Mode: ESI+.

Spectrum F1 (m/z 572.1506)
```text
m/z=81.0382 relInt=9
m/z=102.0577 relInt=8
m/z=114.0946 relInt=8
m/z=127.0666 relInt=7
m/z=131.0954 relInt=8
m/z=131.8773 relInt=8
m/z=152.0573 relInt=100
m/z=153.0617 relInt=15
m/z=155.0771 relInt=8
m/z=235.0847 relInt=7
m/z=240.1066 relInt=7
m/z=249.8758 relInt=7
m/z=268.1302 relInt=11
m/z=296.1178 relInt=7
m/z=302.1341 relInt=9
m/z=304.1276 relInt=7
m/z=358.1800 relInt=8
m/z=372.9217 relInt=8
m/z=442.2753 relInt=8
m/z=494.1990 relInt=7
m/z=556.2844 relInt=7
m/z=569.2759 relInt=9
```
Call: Ion formula probably C20H27N7O11P+. Estimated probability 0.55. Observed at 63 s.
Ranked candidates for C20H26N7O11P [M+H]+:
  Cc1cn(C2CC(OP(=O)(O)OCC3OC(n4cnc5c(=O)[nH]c(N)nc54)CC3O)C(CO)O2)c(=O)[nH]c1=O, p=20%
  Cc1cn(C2CC(CO)C(OP(=O)(O)OCC3OC(n4cnc5c(=O)[nH]c(N)nc54)CC3O)O2)c(=O)[nH]c1=O, p=6%
  Cc1cn(C2CC(O)C(COP(=O)(O)OC3CC(n4cnc5c(=O)[nH]c(N)nc54)OC3CO)O2)c(=O)[nH]c1=O, p=4%
  not listed, p=70%

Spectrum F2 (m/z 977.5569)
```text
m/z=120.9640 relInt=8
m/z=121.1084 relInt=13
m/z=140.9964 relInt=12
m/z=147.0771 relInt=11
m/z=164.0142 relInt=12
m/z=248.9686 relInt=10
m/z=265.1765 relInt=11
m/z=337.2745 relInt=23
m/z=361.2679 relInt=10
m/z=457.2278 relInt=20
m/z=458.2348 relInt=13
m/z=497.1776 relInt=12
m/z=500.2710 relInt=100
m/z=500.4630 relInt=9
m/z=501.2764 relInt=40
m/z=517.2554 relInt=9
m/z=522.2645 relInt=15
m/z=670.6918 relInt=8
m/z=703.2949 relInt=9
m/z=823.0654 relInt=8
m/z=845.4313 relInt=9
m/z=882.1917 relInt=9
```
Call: Ion formula probably C46H88N2NaO14P2+. Another ion of the same compound would help confirm this. Estimated probability 0.63. Observed at 384 s.

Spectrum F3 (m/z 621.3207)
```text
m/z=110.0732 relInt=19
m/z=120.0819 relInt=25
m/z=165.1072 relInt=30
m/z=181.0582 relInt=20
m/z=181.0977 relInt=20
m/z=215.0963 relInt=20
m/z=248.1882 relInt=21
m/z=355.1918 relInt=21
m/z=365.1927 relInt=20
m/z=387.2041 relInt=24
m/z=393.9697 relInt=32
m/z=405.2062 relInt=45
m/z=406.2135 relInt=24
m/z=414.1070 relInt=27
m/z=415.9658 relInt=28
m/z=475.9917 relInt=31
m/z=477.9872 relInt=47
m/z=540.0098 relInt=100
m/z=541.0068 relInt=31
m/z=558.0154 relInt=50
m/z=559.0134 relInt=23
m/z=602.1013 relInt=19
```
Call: Small ions: 120.0819 C8H10N+. Observed at 230 s.

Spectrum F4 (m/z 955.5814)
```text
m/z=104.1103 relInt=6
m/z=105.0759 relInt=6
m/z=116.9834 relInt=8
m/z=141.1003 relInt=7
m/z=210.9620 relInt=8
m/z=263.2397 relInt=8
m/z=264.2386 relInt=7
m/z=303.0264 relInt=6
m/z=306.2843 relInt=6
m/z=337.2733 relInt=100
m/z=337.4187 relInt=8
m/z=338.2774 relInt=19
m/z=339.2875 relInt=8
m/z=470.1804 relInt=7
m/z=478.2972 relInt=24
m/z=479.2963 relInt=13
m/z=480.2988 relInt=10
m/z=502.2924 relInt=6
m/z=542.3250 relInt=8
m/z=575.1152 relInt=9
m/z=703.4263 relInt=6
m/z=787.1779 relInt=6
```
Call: A weak lead: LPE 18:2, C23H44NO7P, [2M+H]+. Another ion of the same compound would help confirm this. Estimated probability 0.55. Observed at 384 s.

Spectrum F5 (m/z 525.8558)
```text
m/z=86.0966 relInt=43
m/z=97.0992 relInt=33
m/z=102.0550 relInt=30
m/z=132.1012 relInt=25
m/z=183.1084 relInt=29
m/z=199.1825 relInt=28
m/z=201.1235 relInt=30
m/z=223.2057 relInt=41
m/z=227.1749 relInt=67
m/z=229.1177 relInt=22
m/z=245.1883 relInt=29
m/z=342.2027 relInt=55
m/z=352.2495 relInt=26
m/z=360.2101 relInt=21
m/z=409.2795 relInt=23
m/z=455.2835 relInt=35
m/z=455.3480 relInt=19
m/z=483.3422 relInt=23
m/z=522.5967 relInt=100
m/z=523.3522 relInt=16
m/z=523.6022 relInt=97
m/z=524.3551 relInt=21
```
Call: Small ions: 102.0550 C4H8NO2+, 86.0966 C5H12N+. Observed at 561 s.

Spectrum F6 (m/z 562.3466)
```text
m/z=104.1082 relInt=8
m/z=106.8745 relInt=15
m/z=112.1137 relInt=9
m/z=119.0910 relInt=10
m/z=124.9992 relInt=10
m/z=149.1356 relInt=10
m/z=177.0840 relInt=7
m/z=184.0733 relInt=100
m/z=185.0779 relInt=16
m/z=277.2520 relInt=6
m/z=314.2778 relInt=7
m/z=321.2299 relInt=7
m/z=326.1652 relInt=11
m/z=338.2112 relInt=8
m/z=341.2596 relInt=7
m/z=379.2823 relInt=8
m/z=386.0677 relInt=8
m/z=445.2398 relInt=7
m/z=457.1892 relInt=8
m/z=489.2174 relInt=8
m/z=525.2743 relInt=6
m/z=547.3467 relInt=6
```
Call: Small ions: 104.1082 C5H14NO+. Ranked ion formulas (unconfirmed): C30H48N3O7+, score 0.10. Observed at 411 s.

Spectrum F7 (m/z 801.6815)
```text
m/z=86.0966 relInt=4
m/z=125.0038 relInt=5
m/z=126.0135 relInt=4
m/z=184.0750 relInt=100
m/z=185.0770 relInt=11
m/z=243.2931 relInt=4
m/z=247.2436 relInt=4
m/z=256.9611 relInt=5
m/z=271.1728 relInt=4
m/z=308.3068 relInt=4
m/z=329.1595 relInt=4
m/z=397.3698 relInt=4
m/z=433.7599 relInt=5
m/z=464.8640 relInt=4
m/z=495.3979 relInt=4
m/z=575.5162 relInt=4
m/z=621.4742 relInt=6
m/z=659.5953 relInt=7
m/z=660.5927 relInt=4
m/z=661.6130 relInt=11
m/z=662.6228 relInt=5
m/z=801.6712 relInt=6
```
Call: Ion C46H94N2O6P+, likely [M+H]+ of C46H93N2O6P; structure open. Likely class: Sphingolipids. Estimated probability 0.90. Observed at 525 s.

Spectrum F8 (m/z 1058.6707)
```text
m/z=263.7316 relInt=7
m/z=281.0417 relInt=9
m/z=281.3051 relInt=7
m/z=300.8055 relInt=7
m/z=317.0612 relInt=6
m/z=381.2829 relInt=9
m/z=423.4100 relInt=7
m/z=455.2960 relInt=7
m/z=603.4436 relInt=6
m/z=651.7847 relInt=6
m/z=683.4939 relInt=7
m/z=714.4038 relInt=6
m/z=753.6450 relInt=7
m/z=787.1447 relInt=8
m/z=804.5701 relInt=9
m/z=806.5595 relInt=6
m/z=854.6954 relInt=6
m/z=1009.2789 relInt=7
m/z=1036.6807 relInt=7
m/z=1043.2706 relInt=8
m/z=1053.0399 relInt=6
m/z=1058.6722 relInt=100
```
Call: Tentatively Surfactin C, CC(C)CCCCCCCCCC1CC(O)=NC(CCC(=O)O)C(O)=NC(CC(C)C)C(O)=NC(CC(C)C)C(O)=NC(C(C)C)C(O)=NC(CC(=O)O)C(O)=NC(CC(C)C)C(O)=NC(CC(C)C)C(=O)O1 or a related isomer (C53H93N7O13, [M+Na]+). Estimated probability 0.52. Observed at 549 s.
Ranked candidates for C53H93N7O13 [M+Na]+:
  Surfactin C, CC(C)CCCCCCCCCC1CC(O)=NC(CCC(=O)O)C(O)=NC(CC(C)C)C(O)=NC(CC(C)C)C(O)=NC(C(C)C)C(O)=NC(CC(=O)O)C(O)=NC(CC(C)C)C(O)=NC(CC(C)C)C(=O)O1, p=32%
  not listed, p=68%

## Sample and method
Species named by the depositors: Homo sapiens
Mass spectrometer: maXis
Preparation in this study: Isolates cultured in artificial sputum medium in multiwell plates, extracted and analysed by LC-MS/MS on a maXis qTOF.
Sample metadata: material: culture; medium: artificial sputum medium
Study: CF Strains ASM Media
Accession: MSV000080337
